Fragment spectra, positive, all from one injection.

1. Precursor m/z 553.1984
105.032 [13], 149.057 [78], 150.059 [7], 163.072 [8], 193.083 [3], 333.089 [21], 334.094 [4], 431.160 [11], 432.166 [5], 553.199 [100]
Tentative composition C28H34NaO10+. This scan alone may not settle the call. (p = 0.69). RT 6.8 min.
Assigned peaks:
149.057 C7H10NaO2+
163.072 C8H12NaO2+

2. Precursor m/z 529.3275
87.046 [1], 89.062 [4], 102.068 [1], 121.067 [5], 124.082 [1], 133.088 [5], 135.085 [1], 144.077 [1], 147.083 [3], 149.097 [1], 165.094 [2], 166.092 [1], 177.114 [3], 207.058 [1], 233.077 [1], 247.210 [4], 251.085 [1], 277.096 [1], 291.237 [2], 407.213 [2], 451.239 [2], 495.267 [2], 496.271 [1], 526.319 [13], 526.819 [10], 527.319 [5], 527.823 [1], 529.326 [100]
Tentative composition C26H51NaO7P+. Another ion of the same compound would help confirm this. RT 7.0 min.

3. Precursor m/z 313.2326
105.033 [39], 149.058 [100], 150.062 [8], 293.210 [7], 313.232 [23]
Tentative composition C18H31O4+. The selected precursor is its M+2 isotope peak. RT 6.3 min.

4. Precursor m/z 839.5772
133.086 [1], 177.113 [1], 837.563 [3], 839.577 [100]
Tentative composition C41H84NaO15+. This scan alone may not settle the call. RT 7.3 min.

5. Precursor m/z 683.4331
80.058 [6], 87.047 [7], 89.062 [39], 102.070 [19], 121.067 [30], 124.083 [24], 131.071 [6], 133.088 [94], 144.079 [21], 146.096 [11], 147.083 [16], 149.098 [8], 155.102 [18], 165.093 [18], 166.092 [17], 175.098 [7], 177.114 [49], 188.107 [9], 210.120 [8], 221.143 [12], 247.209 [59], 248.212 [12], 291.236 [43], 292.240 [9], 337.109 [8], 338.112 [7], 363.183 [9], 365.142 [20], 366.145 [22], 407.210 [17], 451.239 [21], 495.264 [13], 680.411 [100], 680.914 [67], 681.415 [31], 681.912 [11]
Tentative composition C35H64NaO11+. This scan alone may not settle the call. RT 6.9 min.

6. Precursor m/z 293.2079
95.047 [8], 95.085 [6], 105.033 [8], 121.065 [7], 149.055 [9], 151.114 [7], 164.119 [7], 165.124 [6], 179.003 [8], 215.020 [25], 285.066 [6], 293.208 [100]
The ion is C18H29O3+. This scan alone may not settle the call. RT 6.2 min.

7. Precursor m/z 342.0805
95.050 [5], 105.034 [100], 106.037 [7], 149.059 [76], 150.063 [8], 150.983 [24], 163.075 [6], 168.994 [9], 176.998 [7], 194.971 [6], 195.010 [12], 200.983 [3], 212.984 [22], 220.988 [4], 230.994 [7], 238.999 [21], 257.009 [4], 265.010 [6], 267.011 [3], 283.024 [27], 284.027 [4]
Likely calcium adduct ion: CaC17H19N2OCl+. (p = 0.55). RT 6.0 min.

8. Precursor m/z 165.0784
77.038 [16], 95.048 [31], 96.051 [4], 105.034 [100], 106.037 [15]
Formula candidates: C7H9N4O+ 0.28. RT 6.8 min.

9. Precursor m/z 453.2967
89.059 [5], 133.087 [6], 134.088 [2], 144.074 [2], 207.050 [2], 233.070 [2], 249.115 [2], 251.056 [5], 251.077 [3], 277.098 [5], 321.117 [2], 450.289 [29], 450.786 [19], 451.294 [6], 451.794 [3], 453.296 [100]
Tentative composition C27H42NaO4+. Another ion of the same compound would help confirm this. RT 7.2 min.

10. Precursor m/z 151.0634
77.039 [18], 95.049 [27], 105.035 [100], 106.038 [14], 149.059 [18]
Tentative composition C6H7N4O+. This scan alone may not settle the call. Some main peaks are unassigned, so the spectrum may be mixed. RT 6.1 min.

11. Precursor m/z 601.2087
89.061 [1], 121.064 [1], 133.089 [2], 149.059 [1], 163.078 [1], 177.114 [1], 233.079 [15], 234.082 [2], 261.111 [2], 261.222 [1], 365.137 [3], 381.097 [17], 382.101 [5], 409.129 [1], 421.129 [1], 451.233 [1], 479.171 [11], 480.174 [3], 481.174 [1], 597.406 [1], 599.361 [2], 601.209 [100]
By mass alone: 89.061 C4H9O2+. Formula candidates: C22H37N2O17+ 0.08. RT 7.2 min.

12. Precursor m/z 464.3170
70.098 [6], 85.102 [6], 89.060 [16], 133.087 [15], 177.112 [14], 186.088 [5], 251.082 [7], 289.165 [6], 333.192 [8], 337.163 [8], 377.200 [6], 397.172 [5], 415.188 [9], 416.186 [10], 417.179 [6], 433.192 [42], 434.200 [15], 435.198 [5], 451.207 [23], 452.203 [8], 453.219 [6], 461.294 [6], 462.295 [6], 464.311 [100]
By mass alone: 89.060 C4H9O2+, 85.102 C6H13+. Often a marker: 89.060 (polyethylene glycol unit); isomers are possible. RT 7.2 min.

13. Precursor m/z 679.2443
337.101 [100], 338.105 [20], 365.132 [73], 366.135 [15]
Tentative composition C38H40NaO10+. Another ion of the same compound would help confirm this. (p = 0.63). RT 6.5 min.

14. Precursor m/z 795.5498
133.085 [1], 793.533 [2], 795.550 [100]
Tentative composition C39H80NaO14+. Another ion of the same compound would help confirm this. RT 7.2 min.

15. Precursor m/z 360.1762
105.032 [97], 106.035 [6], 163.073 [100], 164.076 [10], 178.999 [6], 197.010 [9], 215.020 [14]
The ion is C20H26NO5+. (p = 0.92). RT 6.7 min.
Assigned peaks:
105.032 C7H5O+

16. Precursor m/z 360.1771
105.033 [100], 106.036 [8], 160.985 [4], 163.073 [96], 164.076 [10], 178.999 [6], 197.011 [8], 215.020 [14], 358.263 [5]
Tentative composition C20H26NO5+. Another ion of the same compound would help confirm this. (p = 0.56). RT 6.6 min.
Assigned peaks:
105.033 C7H5O+

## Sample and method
Species: Homo sapiens
Mass spectrometer: maXis
Preparation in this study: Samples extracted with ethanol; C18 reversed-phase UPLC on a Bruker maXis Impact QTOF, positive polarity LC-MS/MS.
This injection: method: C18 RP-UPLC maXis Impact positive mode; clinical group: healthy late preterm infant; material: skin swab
